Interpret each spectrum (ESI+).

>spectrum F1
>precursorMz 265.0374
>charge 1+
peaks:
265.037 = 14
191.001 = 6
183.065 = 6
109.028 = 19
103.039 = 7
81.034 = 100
Best ion formula, uncertain: C9H13O7S+. (p = 0.66). Eluted at 5.2 min.
Annotated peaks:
  81.034 C5H5O+
  103.039 C4H7O3+
  109.028 C6H5O2+
  183.065 C9H11O4+ (loss of H2O3S)
  191.001 C6H7O5S+ (loss of C3H6O2)
  265.037 C9H13O7S+ (precursor)

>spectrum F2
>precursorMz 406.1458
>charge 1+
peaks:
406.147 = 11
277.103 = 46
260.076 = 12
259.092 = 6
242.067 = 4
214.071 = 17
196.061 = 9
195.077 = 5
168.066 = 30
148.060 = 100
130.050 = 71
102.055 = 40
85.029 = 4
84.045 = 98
Tentatively H-gamma-Glu-gamma-Glu-Glu-OH, NC(CCC(=O)NC(CCC(=O)NC(CCC(=O)O)C(=O)O)C(=O)O)C(=O)O (C15H23N3O10, [M+H]+). Likely class: Carboxylic acids and derivatives. (p = 0.55). Eluted at 5.5 min.
Annotated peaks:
  84.045 C4H6NO+
  85.029 C4H5O2+
  102.055 C4H8NO2+
  130.050 C5H8NO3+
  148.060 C5H10NO4+
  168.066 C8H10NO3+
  195.077 C9H11N2O3+
  196.061 C9H10NO4+
  214.071 C9H12NO5+
  242.067 C10H12NO6+
  259.092 C10H15N2O6+
  260.076 C10H14NO7+
  277.103 C10H17N2O7+
  406.147 C15H24N3O10+ (precursor)
Ranked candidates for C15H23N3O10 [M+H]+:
  H-gamma-Glu-gamma-Glu-Glu-OH, NC(CCC(=O)NC(CCC(=O)NC(CCC(=O)O)C(=O)O)C(=O)O)C(=O)O, p=0.55
  H-Glu-Glu-Glu-OH, NC(CCC(=O)O)C(=O)NC(CCC(=O)O)C(=O)NC(CCC(=O)O)C(=O)O, p=0.06
  NC(CCC(=O)NC(CCC(=O)O)C(=O)NC(CCC(=O)O)C(=O)O)C(=O)O, p=0.05
  NC(CCC(=O)O)C(=O)NC(CCC(=O)NC(CCC(=O)O)C(=O)O)C(=O)O, p=0.03
  not listed, p=0.31

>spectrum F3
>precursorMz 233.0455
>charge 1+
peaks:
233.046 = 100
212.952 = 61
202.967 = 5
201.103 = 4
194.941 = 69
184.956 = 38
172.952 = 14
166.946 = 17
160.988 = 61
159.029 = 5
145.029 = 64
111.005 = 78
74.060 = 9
Best ion formula, uncertain: C7H14NaO5S+. Eluted at 4.7 min.

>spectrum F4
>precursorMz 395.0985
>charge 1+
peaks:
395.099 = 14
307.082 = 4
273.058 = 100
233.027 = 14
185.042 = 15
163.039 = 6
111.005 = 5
C13H24NaO10S+; most likely C13H24O10S as [M+Na]+. No structure assigned. (p = 0.71). Eluted at 5.5 min.
Annotated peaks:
  111.005 C3H4NaO3+
  163.039 C9H7O3+
  233.027 C6H10NaO8+
  273.058 C9H14NaO8+
  307.082 C10H20NaO7S+ (loss of C3H4O3)
  395.099 C13H24NaO10S+ (precursor)

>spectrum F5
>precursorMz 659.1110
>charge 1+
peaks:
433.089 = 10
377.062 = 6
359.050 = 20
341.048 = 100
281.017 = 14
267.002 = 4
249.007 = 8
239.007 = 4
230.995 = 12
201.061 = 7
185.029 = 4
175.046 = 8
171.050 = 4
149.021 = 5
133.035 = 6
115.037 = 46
Best ion formula, uncertain: C18H36NaO20S2+. (p = 0.58). Eluted at 5.2 min.
Annotated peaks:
  115.037 C3H8NaO3+
  171.050 C4H11O7+
  201.061 C5H13O8+
  249.007 C8H9O7S+
  267.002 C4H11O11S+
  281.017 C5H13O11S+

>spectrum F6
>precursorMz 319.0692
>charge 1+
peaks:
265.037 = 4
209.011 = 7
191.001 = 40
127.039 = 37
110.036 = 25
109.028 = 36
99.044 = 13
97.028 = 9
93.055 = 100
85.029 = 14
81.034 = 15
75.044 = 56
[M+H]+ of C9H18O10S; a weak lead is O=S(=O)(O)CC1OC(OCC(O)CO)C(O)C(O)C1O or something close to it. Likely class: Glycerolipids. (p = 0.53). Eluted at 5.3 min.
Annotated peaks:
  75.044 C3H7O2+
  81.034 C5H5O+
  85.029 C4H5O2+
  93.055 C3H9O3+
  97.028 C5H5O2+
  99.044 C5H7O2+
  109.028 C6H5O2+
  110.036 C6H6O2+•
  127.039 C6H7O3+
  191.001 C6H7O5S+
  209.011 C6H9O6S+
  265.037 C9H13O7S+ (loss of 3 H2O)
Ranked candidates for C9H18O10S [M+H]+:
  O=S(=O)(O)CC1OC(OCC(O)CO)C(O)C(O)C1O, p=0.53
  O=S(=O)(O)CC1OC(OC(CO)CO)C(O)C(O)C1O, p=0.14
  not listed, p=0.33

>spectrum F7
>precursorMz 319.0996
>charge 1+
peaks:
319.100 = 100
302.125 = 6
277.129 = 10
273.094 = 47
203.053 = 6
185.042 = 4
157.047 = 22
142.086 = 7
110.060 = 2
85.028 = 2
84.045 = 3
Best ion formula, uncertain: C11H20NaO9+. The call may need more than this one scan. (p = 0.60). Eluted at 4.7 min.
Annotated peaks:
  85.028 C4H5O2+
  157.047 C5H10NaO4+
  185.042 C6H10NaO5+
  203.053 C6H12NaO6+
  273.094 C10H18NaO7+ (loss of CH2O2)
  319.100 C11H20NaO9+ (precursor)

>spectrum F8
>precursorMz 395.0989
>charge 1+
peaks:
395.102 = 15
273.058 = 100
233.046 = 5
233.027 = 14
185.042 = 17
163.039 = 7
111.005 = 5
Best ion formula, uncertain: C13H24NaO10S+. A better scan would help confirm this. (p = 0.71). Eluted at 4.8 min.
Annotated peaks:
  111.005 C3H4NaO3+
  163.039 C9H7O3+
  233.027 C6H10NaO8+
  233.046 C7H14NaO5S+
  273.058 C9H14NaO8+
  395.102 C13H24NaO10S+ (precursor)

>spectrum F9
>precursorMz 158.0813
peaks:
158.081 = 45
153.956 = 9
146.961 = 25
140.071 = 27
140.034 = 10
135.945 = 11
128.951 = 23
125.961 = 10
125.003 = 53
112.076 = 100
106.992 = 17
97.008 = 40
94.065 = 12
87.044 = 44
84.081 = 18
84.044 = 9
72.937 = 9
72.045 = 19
Precursor loses H2O to 140.071, CH2O2 to 112.076, CH2O2 + H2O to 94.065, C2H2O3 to 84.081. Fragments with one fitting formula: 140.071 C7H10NO2+, 112.076 C6H10NO+, 94.065 C6H8N+, 87.044 C4H7O2+, 84.081 C5H10N+, 84.044 C4H6NO+, 72.045 C3H6NO+. Commonly read as 84.081 (lysine or pipecolate immonium), though other structures fit. No confident formula. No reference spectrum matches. Eluted at 4.7 min.

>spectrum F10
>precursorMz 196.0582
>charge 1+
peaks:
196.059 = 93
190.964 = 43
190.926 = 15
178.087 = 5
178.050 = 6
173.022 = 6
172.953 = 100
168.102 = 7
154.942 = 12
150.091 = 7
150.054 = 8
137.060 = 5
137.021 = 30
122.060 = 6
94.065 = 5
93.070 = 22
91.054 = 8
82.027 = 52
No confident formula. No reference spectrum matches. Eluted at 5.0 min.

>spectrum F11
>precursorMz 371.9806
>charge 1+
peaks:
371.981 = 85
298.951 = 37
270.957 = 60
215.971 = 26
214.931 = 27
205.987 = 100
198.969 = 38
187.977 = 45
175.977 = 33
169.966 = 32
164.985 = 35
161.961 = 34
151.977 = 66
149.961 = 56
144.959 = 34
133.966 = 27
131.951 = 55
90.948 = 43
Reads as inorganic or metal-containing ion. (p = 0.80). Eluted at 5.3 min.

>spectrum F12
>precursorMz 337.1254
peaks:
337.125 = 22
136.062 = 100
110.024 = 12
C13H17N6O5+; most likely C13H16N6O5 as [M+H]+. No structure assigned. (p = 0.73). Eluted at 5.5 min.
Annotated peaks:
  110.024 C5H4NO2+
  136.062 C5H6N5+
  337.125 C13H17N6O5+ (precursor)

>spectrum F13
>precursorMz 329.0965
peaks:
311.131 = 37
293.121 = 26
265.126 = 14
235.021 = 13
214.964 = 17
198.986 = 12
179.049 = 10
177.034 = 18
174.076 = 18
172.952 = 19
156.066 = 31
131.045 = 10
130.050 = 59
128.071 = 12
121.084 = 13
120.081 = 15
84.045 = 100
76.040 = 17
Precursor loses HCl to 293.121. Fragments with one fitting formula: 156.066 C7H10NO3+, 130.050 C5H8NO3+, 128.071 C6H10NO2+, 120.081 C8H10N+, 84.045 C4H6NO+, 76.040 C2H6NO2+. Commonly read as 84.045 (glutamate or glutamine fragment), though other structures fit. No confident formula. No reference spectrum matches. Eluted at 4.8 min.

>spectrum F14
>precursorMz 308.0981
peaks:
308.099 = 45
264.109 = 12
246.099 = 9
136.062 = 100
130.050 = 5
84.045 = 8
C12H14N5O5+; most likely C12H13N5O5 as [M+H]+. No structure assigned. (p = 0.86). Eluted at 5.3 min.
Annotated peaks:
  84.045 C4H6NO+
  130.050 C5H8NO3+
  136.062 C5H6N5+
  246.099 C11H12N5O2+ (loss of CH2O3)
  264.109 C11H14N5O3+ (loss of CO2)
  308.099 C12H14N5O5+ (precursor)

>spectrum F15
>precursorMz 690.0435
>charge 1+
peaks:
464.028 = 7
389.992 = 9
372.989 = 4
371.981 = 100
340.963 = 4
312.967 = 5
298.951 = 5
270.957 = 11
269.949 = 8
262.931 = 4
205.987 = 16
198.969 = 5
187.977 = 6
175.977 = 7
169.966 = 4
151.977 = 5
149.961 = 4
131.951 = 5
Reads as inorganic or metal-containing ion. (p = 0.80). Eluted at 5.2 min.

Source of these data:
Organism or sample type: Solanum lycopersicum
Acquired on: Q Exactive
Sample metadata: extract: methanol-water (1:1); material: Leaves; method: Scherzo column, positive ESI, Q Exactive
Project: Tomato Endophyte Positive Mode
